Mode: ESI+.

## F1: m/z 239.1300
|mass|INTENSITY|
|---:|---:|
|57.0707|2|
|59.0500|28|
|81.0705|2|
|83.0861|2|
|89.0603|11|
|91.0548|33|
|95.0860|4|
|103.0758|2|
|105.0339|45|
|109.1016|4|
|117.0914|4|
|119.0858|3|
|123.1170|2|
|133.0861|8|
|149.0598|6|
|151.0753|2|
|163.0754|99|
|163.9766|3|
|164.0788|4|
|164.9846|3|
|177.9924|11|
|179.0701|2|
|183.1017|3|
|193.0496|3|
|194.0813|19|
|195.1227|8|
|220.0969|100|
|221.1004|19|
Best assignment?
Low-mass fragments fit 133.0861 C6H13O3+, 91.0548 C7H7+, 89.0603 C4H9O2+, 59.0500 C3H7O+. No confident formula. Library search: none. RT 25.8 min.

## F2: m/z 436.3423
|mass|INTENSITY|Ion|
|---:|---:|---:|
|57.0707|7|C4H9+|
|71.0863|19|C5H11+|
|98.9846|4||
|113.1328|2||
|149.0234|100|C8H5O3+|
|150.0267|3||
|157.0838|3||
|167.0340|25|C8H7O4+|
Identity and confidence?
C26H46NO4+; most likely C26H42O4 as [M+NH4]+. No structure assigned. (p = 0.93). RT 25.8 min.
Ranked candidates for C26H42O4 [M+NH4]+: Dinonyl phthalate, CCCCCCCCCOC(=O)c1ccccc1C(=O)OCCCCCCCCC, p=0.11 | Octyl decyl phthalate, CCCCCCCCCCOC(=O)c1ccccc1C(=O)OCCCCCCCC, p=0.05 | 1-O-heptyl 2-O-undecyl benzene-1,2-dicarboxylate, CCCCCCCCCCCOC(=O)c1ccccc1C(=O)OCCCCCCC, p=0.04 | bis(2-ethylheptyl) benzene-1,2-dicarboxylate, CCCCCC(CC)COC(=O)c1ccccc1C(=O)OCC(CC)CCCCC, p=0.03 | something else, p=0.77

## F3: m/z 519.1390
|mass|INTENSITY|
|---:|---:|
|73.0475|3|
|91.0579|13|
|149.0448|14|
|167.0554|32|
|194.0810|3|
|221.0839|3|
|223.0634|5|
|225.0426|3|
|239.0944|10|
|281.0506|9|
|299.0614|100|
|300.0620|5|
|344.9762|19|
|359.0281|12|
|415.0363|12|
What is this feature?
Likely siloxane background ion. (p = 0.95). RT 26.0 min.

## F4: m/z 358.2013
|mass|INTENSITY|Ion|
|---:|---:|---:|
|57.0707|3||
|71.0863|7|C5H11+|
|87.0446|9|C4H7O2+|
|89.0603|8||
|91.0548|100|C7H7+|
|115.0393|48|C5H7O3+|
|133.0498|14|C5H9O4+|
|133.0860|5||
|149.0234|86|C8H5O3+|
|161.0961|7|C11H13O+ (loss of C10H15NO3)|
|162.0994|5||
|176.1201|2||
|177.0911|9|C11H13O2+ (loss of C10H15NO2)|
|177.1230|4||
|178.0943|9||
|194.0812|4||
|205.0858|12|C12H13O3+ (loss of C9H15NO)|
|213.1849|4||
|248.0917|9|C13H14NO4+ (loss of C8H14)|
|249.1851|18|C16H25O2+ (loss of C5H3NO2)|
|250.1883|58||
|251.1916|7||
|283.0603|13||
|284.0216|2||
|284.0637|3||
|301.0709|6||
Annotation?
C21H28NO4+; most likely C21H24O4 as [M+NH4]+. No structure assigned. (p = 0.85). RT 26.3 min.

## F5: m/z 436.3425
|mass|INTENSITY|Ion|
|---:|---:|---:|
|57.0707|7|C4H9+|
|71.0863|23|C5H11+|
|98.9846|3||
|113.1326|2||
|149.0234|100|C8H5O3+|
|157.0837|4||
|167.0340|29|C8H7O4+|
|194.0811|4|C10H12NO3+|
What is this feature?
C26H46NO4+; most likely C26H42O4 as [M+NH4]+. No structure assigned. (p = 0.93). RT 26.3 min.
Ranked candidates for C26H42O4 [M+NH4]+: Dinonyl phthalate, CCCCCCCCCOC(=O)c1ccccc1C(=O)OCCCCCCCCC, p=0.11 | Octyl decyl phthalate, CCCCCCCCCCOC(=O)c1ccccc1C(=O)OCCCCCCCC, p=0.05 | 1-O-heptyl 2-O-undecyl benzene-1,2-dicarboxylate, CCCCCCCCCCCOC(=O)c1ccccc1C(=O)OCCCCCCC, p=0.04 | bis(2-ethylheptyl) benzene-1,2-dicarboxylate, CCCCCC(CC)COC(=O)c1ccccc1C(=O)OCC(CC)CCCCC, p=0.03 | something else, p=0.77

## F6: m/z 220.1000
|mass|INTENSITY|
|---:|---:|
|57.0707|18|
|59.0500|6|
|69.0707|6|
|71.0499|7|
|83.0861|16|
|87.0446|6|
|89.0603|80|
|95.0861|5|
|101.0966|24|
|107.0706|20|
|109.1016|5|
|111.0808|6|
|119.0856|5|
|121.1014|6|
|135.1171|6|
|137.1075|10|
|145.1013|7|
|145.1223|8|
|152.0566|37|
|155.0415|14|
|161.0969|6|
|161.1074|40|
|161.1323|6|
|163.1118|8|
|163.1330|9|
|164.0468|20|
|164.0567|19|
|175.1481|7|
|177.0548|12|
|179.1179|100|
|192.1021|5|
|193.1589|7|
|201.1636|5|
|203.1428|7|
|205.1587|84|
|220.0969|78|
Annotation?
Low-mass fragments fit 145.1013 C11H13+, 111.0808 C7H11O+, 109.1016 C8H13+, 107.0706 C4H11O3+, 101.0966 C6H13O+, 95.0861 C7H11+, 89.0603 C4H9O2+, 87.0446 C4H7O2+, 83.0861 C6H11+, 71.0499 C4H7O+, 69.0707 C5H9+, 59.0500 C3H7O+, 57.0707 C4H9+. No confident formula. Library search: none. RT 26.4 min.

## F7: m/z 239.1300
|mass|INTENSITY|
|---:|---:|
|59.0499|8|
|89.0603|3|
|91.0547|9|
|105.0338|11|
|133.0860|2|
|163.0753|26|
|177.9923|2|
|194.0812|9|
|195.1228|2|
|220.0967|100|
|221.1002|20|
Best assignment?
Low-mass fragments fit 91.0547 C7H7+, 59.0499 C3H7O+. No confident formula. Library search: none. RT 26.5 min.

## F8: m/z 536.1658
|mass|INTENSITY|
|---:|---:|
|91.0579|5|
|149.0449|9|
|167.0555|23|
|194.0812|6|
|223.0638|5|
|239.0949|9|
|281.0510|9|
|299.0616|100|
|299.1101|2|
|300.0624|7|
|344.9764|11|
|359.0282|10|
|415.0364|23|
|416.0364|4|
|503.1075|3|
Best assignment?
Likely siloxane background ion. (p = 0.95). RT 26.5 min.

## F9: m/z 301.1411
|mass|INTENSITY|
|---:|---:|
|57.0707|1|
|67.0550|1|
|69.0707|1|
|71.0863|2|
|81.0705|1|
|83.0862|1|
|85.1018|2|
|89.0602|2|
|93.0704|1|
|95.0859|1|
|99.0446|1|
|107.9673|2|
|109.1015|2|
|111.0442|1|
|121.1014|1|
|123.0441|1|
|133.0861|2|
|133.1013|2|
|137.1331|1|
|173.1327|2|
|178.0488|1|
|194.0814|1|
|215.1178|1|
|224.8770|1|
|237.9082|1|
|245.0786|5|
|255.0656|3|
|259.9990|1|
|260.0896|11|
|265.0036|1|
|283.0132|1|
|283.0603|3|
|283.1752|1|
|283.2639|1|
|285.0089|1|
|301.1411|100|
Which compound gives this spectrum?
Ion formula probably C16H22NaO4+. RT 26.5 min.

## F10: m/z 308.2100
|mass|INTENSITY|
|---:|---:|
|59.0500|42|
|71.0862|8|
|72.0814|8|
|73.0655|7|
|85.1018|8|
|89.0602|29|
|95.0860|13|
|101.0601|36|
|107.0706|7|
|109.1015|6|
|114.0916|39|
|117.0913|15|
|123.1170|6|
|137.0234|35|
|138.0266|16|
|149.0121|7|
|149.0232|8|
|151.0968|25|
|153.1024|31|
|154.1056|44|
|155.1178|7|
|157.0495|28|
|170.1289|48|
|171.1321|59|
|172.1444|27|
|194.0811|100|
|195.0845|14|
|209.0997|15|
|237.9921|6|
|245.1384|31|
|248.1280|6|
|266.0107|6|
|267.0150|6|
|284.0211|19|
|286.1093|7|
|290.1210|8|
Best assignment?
Low-mass fragments fit 172.1444 C8H18N3O+, 170.1289 C8H16N3O+, 123.1170 C9H15+, 117.0913 C6H13O2+, 114.0916 C6H12NO+, 109.1015 C8H13+, 107.0706 C4H11O3+, 101.0601 C5H9O2+, 95.0860 C7H11+, 89.0602 C4H9O2+, 85.1018 C6H13+, 73.0655 C4H9O+, 72.0814 C4H10N+, 71.0862 C5H11+, 59.0500 C3H7O+. No confident formula. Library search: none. RT 26.5 min.

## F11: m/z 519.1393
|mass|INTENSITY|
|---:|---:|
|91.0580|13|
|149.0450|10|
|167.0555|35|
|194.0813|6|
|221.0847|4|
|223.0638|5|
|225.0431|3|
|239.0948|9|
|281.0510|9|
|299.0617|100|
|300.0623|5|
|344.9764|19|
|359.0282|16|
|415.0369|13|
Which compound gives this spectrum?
Likely siloxane background ion. (p = 0.95). RT 26.6 min.

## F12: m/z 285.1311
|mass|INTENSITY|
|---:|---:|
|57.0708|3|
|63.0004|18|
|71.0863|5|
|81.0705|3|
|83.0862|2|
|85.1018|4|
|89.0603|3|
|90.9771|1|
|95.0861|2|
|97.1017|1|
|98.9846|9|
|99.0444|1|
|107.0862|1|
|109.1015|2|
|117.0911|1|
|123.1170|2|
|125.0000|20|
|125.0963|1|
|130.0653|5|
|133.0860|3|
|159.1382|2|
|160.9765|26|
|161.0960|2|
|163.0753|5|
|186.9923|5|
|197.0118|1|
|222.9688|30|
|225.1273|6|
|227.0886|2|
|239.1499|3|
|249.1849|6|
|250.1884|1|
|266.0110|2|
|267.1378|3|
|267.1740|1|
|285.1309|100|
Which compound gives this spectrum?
Low-mass fragments fit 130.0653 C9H8N+, 123.1170 C9H15+, 109.1015 C8H13+, 97.1017 C7H13+, 95.0861 C7H11+, 89.0603 C4H9O2+, 85.1018 C6H13+, 83.0862 C6H11+, 81.0705 C6H9+, 71.0863 C5H11+. No confident formula. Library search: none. RT 26.8 min.

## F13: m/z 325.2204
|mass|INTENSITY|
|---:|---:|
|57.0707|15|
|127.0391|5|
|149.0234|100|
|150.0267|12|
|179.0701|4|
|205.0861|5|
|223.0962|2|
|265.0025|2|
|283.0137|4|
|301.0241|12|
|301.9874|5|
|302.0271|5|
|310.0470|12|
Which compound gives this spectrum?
Ion formula probably C18H30NO4+. The selected precursor is its M+1 isotope peak. (p = 0.72). RT 26.9 min.

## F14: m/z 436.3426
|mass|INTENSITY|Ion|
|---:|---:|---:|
|57.0707|6|C4H9+|
|71.0863|17|C5H11+|
|98.9846|6||
|149.0234|100|C8H5O3+|
|157.0835|4||
|167.0340|29|C8H7O4+|
Identity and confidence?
C26H46NO4+; most likely C26H42O4 as [M+NH4]+. No structure assigned. Class: Benzene and substituted derivatives. (p = 0.93). RT 27.2 min.
Ranked candidates for C26H42O4 [M+NH4]+: Dinonyl phthalate, CCCCCCCCCOC(=O)c1ccccc1C(=O)OCCCCCCCCC, p=0.11 | Octyl decyl phthalate, CCCCCCCCCCOC(=O)c1ccccc1C(=O)OCCCCCCCC, p=0.05 | 1-O-heptyl 2-O-undecyl benzene-1,2-dicarboxylate, CCCCCCCCCCCOC(=O)c1ccccc1C(=O)OCCCCCCC, p=0.04 | bis(2-ethylheptyl) benzene-1,2-dicarboxylate, CCCCCC(CC)COC(=O)c1ccccc1C(=O)OCC(CC)CCCCC, p=0.03 | something else, p=0.77

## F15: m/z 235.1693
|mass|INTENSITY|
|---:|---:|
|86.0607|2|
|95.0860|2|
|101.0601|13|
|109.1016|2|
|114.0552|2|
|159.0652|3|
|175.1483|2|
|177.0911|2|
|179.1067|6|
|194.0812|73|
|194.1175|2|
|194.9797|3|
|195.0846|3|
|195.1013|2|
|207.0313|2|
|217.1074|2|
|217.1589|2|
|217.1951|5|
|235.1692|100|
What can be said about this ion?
C15H23O2+; most likely C15H22O2 as [M+H]+. No structure assigned. RT 27.2 min.

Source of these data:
Species: Aspergillus nidulans
Acquired on: Q Exactive
Study design: Aspergillus nidulans wild type is compared with a strain in which the histone deacetylase RpdA is knocked down, to see how HDAC loss changes the secondary metabolome. Three biological replicates of each strain were extracted with organic solvent.
Preparation in this study: Organic solvent extracts of fungal cultures analysed by LC-MS/MS on a Q Exactive.
Sample metadata: extract: organic solvent extract; strain: FGSC A4; genotype: wild type
Title: Effect of HDAC inhibition on metabolome of Aspergillus nidulans and discovery of many aspercryptins
